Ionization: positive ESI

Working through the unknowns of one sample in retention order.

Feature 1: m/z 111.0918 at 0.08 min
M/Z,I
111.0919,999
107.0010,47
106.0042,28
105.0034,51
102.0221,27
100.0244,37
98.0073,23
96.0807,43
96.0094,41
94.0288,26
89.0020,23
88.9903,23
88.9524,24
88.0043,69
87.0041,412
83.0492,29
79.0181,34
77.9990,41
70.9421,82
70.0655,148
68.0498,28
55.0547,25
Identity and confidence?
Composition C6H11N2+; not identified further. This scan alone may not settle the call.

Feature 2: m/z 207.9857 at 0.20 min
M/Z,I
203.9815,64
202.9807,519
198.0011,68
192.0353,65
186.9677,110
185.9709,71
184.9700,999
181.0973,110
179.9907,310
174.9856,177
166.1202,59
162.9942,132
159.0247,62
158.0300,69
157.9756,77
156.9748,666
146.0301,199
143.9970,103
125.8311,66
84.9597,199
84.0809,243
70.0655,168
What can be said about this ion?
Reads as inorganic or metal-containing ion. (p = 0.80)

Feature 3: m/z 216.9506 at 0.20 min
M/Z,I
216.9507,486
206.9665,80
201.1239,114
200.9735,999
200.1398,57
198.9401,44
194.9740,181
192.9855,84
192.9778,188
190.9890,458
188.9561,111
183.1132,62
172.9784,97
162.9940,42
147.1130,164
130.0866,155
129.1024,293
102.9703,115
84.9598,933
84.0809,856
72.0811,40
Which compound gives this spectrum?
Reads as inorganic or metal-containing ion. This scan alone may not settle the call. (p = 0.78)

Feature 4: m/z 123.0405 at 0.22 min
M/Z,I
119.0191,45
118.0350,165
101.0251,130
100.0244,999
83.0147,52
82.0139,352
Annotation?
Reads as magnesium adduct ion (MgC4H7N2O+). (p = 0.89)

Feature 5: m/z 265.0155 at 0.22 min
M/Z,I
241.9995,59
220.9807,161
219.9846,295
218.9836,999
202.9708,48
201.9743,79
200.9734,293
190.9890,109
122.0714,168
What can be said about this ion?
Reads as inorganic or metal-containing ion. (p = 0.80)

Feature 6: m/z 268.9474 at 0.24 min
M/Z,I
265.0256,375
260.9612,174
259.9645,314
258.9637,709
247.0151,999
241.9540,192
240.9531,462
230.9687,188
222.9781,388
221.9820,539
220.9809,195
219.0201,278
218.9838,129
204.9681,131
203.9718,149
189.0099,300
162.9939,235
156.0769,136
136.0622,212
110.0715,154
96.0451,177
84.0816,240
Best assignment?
Reads as inorganic or metal-containing ion. (p = 0.80)

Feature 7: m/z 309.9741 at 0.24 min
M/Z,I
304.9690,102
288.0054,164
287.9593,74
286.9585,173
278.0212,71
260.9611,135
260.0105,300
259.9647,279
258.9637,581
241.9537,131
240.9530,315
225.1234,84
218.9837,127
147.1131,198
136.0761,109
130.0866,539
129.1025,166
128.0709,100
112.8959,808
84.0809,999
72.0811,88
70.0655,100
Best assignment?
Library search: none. No confident formula. Low-mass fragments fit 84.0809 C5H10N+, 72.0811 C4H10N+, 70.0655 C4H8N+. Often a marker: 84.0809 (lysine or pipecolate immonium); isomers are possible.

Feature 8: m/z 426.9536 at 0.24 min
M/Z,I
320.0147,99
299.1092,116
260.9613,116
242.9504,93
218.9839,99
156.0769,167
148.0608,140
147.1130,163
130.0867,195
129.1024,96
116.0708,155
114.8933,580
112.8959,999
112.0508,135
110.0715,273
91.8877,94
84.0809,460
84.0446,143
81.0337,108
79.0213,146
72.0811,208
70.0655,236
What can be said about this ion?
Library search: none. No confident formula. Low-mass fragments fit 156.0769 C6H10N3O2+, 148.0608 C5H10NO4+, 147.1130 C6H15N2O2+, 130.0867 C6H12NO2+, 129.1024 C6H13N2O+, 116.0708 C5H10NO2+, 112.0508 C4H6N3O+, 110.0715 C5H8N3+, 84.0809 C5H10N+, 84.0446 C4H6NO+, 81.0337 C5H5O+, 72.0811 C4H10N+, 70.0655 C4H8N+. Often a marker: 110.0715 (histidine immonium), 84.0809 (lysine or pipecolate immonium), 70.0655 (proline immonium); isomers are possible.

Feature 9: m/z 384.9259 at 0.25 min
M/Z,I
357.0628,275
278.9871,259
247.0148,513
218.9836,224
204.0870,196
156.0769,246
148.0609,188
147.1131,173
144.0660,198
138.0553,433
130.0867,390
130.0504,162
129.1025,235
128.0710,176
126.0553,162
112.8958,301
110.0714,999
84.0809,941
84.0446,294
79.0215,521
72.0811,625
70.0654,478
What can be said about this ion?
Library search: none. No confident formula. Low-mass fragments fit 156.0769 C6H10N3O2+, 148.0609 C5H10NO4+, 147.1131 C6H15N2O2+, 144.0660 C6H10NO3+, 138.0553 C7H8NO2+, 130.0867 C6H12NO2+, 130.0504 C5H8NO3+, 129.1025 C6H13N2O+, 128.0710 C6H10NO2+, 126.0553 C6H8NO2+, 110.0714 C5H8N3+, 84.0809 C5H10N+, 84.0446 C4H6NO+, 72.0811 C4H10N+, 70.0654 C4H8N+. Often a marker: 110.0714 (histidine immonium), 84.0809 (lysine or pipecolate immonium), 84.0446 (glutamate or glutamine fragment); isomers are possible.

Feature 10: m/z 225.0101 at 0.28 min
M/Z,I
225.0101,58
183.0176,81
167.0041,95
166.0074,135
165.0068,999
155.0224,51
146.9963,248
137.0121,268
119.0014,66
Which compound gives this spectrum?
Best ion formula, uncertain: C7H10KN2O2S+. (p = 0.85).
Assigned peaks: m/z 119.0014 C4H4KN2+; m/z 137.0121 C4H6KN2O+ (C3H4OS lost); m/z 146.9963 C5H4KN2O+ (C2H6OS lost); m/z 155.0224 C4H8KN2O2+ (C3H2S lost); m/z 165.0068 C5H6KN2O2+ (C2H4S lost); m/z 167.0041 C5H8KN2S+ (C2H2O2 lost); m/z 225.0101 precursor

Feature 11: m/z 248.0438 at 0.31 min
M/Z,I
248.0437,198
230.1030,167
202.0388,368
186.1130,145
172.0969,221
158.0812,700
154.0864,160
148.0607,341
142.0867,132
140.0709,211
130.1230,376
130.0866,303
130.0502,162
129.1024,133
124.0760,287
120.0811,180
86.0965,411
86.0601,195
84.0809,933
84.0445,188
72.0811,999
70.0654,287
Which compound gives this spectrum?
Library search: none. No confident formula. Mass differences fit CH2O2 to 202.0388. Low-mass fragments fit 140.0709 C7H10NO2+, 130.0502 C5H8NO3+, 86.0601 C4H8NO+, 84.0809 C5H10N+, 84.0445 C4H6NO+, 72.0811 C4H10N+, 70.0654 C4H8N+. Often a marker: 84.0809 (lysine or pipecolate immonium), 84.0445 (glutamate or glutamine fragment), 70.0654 (proline immonium); isomers are possible.

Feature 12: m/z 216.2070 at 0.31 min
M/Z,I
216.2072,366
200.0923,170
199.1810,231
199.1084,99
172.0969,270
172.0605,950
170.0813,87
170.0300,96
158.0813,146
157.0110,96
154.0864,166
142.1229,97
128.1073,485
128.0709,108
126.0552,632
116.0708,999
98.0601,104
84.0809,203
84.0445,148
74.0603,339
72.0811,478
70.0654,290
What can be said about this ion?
C11H26N3O+; most likely C11H25N3O as [M+H]+. No structure assigned. Much of the strong signal is not assigned to this ion.

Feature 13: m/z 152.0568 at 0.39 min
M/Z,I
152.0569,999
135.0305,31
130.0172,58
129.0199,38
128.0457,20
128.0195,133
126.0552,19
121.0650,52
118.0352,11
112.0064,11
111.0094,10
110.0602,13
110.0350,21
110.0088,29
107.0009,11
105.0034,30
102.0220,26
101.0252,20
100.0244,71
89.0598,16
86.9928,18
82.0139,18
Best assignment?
Composition C5H6N5O+; not identified further.

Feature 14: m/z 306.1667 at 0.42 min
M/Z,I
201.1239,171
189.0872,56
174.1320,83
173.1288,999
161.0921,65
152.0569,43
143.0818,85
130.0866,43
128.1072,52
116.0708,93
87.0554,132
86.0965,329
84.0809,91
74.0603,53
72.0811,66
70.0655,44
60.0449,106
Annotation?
C12H24N3O6+; most likely C12H23N3O6 as [M+H]+. No structure assigned. (p = 0.96).
Chance of each structure for C12H23N3O6 [M+H]+: Ser-Leu-Ser, CC(C)CC(NC(=O)C(N)CO)C(=O)NC(CO)C(=O)O, p=0.16; Ser-Ile-Ser, CCC(C)C(NC(=O)C(N)CO)C(=O)NC(CO)C(=O)O, p=0.04; none of these, p=0.80
Assigned peaks: m/z 60.0449 C2H6NO+; m/z 70.0655 C4H8N+; m/z 72.0811 C4H10N+; m/z 74.0603 C3H8NO+; m/z 84.0809 C5H10N+; m/z 86.0965 C5H12N+; m/z 87.0554 C3H7N2O+; m/z 116.0708 C5H10NO2+; m/z 128.1072 C7H14NO+; m/z 130.0866 C6H12NO2+; m/z 143.0818 C6H11N2O2+; m/z 161.0921 C6H13N2O3+; m/z 173.1288 C8H17N2O2+; m/z 189.0872 C7H13N2O4+; m/z 201.1239 C9H17N2O3+

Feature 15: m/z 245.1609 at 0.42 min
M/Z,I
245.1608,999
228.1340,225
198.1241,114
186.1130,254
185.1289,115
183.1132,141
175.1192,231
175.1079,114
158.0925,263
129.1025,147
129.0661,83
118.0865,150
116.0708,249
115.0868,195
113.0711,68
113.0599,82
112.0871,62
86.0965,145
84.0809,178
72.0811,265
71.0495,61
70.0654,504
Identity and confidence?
Tentatively C4:0 N-Acyl Arginine, CCCC(=O)NC(CCCNC(=N)N)C(=O)O or a related isomer (C10H20N4O3, [M+H]+). This structure is predicted, not taken from a compound database. Class: Carboxylic acids and derivatives. (p = 0.75).
Chance of each structure for C10H20N4O3 [M+H]+: C4:0 N-Acyl Arginine, CCCC(=O)NC(CCCNC(=N)N)C(=O)O (in silico), p=0.75; none of these, p=0.25
Assigned peaks: m/z 70.0654 C4H8N+; m/z 71.0495 C4H7O+; m/z 72.0811 C4H10N+; m/z 84.0809 C5H10N+; m/z 86.0965 C5H12N+; m/z 112.0871 C5H10N3+; m/z 113.0599 C6H9O2+; m/z 113.0711 C5H9N2O+; m/z 115.0868 C5H11N2O+; m/z 116.0708 C5H10NO2+; m/z 118.0865 C5H12NO2+; m/z 129.0661 C5H9N2O2+; m/z 129.1025 C6H13N2O+; m/z 158.0925 C6H12N3O2+ (C4H9NO lost); m/z 175.1079 C7H15N2O3+ (C3H6N2 lost); m/z 175.1192 C6H15N4O2+ (C4H6O lost); m/z 183.1132 C9H15N2O2+ (CH6N2O lost); m/z 185.1289 C9H17N2O2+ (CH4N2O lost); m/z 186.1130 C9H16NO3+ (CH5N3 lost); m/z 198.1241 C9H16N3O2+ (CH5NO lost); m/z 228.1340 C10H18N3O3+ (NH3 lost); m/z 245.1608 precursor
